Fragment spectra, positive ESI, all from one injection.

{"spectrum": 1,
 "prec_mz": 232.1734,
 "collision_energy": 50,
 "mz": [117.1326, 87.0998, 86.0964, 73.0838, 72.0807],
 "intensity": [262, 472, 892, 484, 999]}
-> [M+H]+ of C11H22N2O3; a weak lead is ValylIsoleucine, CCC(C)C(NC(=O)C(N)C(C)C)C(=O)O or something close to it. Likely class: Carboxylic acids and derivatives. What was isolated is the M+1 isotope of that ion. (p = 0.51). It comes off at 18.2 min.

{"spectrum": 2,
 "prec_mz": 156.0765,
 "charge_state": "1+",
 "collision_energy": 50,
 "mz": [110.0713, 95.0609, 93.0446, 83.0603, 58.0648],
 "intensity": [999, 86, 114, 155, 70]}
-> [M+H]+ of C6H9N3O2; a weak lead is histidine, NC(Cc1c[nH]cn1)C(=O)O or something close to it. Likely class: Carboxylic acids and derivatives. (p = 0.61). It comes off at 18.2 min.
Structure candidates for C6H9N3O2 [M+H]+, most likely first: histidine, NC(Cc1c[nH]cn1)C(=O)O (49%); [2-amino-2-(1H-imidazol-5-yl)ethyl] formate, NC(COC=O)c1cnc[nH]1 (5%); something else (46%)
Fragment ions: 110.0713 = C5H8N3+ loss of CH2O2; 95.0609 = C5H7N2+ loss of CH3NO2; 93.0446 = C5H5N2+ loss of CH5NO2; 83.0603 = C4H7N2+ loss of C2H3NO2; 58.0648 = C3H8N+ loss of C3H2N2O2

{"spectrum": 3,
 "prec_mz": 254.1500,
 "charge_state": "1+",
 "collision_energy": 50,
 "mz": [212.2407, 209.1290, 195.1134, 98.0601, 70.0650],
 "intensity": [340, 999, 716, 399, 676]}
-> Ion formula probably C12H20N3O3+. A better scan would help confirm this. (p = 0.69). It comes off at 18.2 min.
Fragment ions: 209.1290 = C11H17N2O2+ loss of CH3NO; 195.1134 = C10H15N2O2+ loss of C2H5NO; 98.0601 = C5H8NO+; 70.0650 = C4H8N+

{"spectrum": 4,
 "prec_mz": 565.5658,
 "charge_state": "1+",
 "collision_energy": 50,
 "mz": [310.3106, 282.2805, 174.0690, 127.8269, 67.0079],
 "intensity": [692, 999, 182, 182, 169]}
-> Ion formula probably C36H73N2O2+. It comes off at 18.2 min.

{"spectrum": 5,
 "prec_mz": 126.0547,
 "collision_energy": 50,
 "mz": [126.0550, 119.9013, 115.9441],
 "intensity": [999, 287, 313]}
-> Composition C6H8NO2+; not identified further. A better scan would help confirm this. It comes off at 18.2 min.

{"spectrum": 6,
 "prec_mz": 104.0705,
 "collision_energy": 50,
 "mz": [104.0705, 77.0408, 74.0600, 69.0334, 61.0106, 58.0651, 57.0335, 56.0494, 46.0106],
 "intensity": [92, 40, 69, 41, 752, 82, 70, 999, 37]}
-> C4H10NO2+; most likely C4H9NO2 as [M+H]+. No structure assigned. (p = 0.86). It comes off at 18.2 min.
Structure candidates for C4H9NO2 [M+H]+, most likely first: (3-aminooxetan-3-yl)methanol, NC1(CO)COC1 (11%); something else (89%)
Fragment ions: 104.0705 = C4H10NO2+ precursor; 74.0600 = C3H8NO+ loss of CH2O; 69.0334 = C4H5O+ loss of H2O + NH3; 58.0651 = C3H8N+ loss of CH2O2; 57.0335 = C3H5O+ loss of CH5NO; 56.0494 = C3H6N+ loss of CH4O2

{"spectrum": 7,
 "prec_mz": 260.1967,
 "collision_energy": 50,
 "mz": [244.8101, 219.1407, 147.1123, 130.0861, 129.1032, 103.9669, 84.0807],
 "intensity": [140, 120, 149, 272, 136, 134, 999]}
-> [M+H]+ of C12H25N3O3; a weak lead is H-Lys-Leu-OH, CC(C)CC(NC(=O)C(N)CCCCN)C(=O)O or something close to it. Likely class: Carboxylic acids and derivatives. (p = 0.55). It comes off at 18.2 min.
Structure candidates for C12H25N3O3 [M+H]+, most likely first: H-Lys-Leu-OH, CC(C)CC(NC(=O)C(N)CCCCN)C(=O)O (55%); Lysyl-Isoleucine, CCC(C)C(NC(=O)C(N)CCCCN)C(=O)O (4%); something else (41%)
Fragment ions: 147.1123 = C6H15N2O2+; 130.0861 = C6H12NO2+; 84.0807 = C5H10N+

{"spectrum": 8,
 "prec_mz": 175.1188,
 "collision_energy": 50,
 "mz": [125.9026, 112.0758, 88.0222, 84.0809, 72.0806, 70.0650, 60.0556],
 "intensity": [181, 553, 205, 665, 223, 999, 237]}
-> [M+H]+ of C6H14N4O2, probably Arginine, NC(N)=NCCCC(N)C(=O)O. Likely class: Carboxylic acids and derivatives. (p = 0.74) The spectrum may be mixed. It comes off at 18.2 min.
Structure candidates for C6H14N4O2 [M+H]+, most likely first: Arginine, NC(N)=NCCCC(N)C(=O)O (74%); something else (26%)
Fragment ions: 84.0809 = C5H10N+ loss of CH5N3O2; 72.0806 = C4H10N+; 70.0650 = C4H8N+

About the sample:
Organism or sample type: Escherichia coli
Acquired on: Thermo Orbitrap Exploris 240
Dose: 4x MIC
Time: 2 h
Strain: clinical isolate
Material: culture supernatant
Sample: timepoint: 2h; treatment: 4MIC CZA - 0MIC TGC
Title: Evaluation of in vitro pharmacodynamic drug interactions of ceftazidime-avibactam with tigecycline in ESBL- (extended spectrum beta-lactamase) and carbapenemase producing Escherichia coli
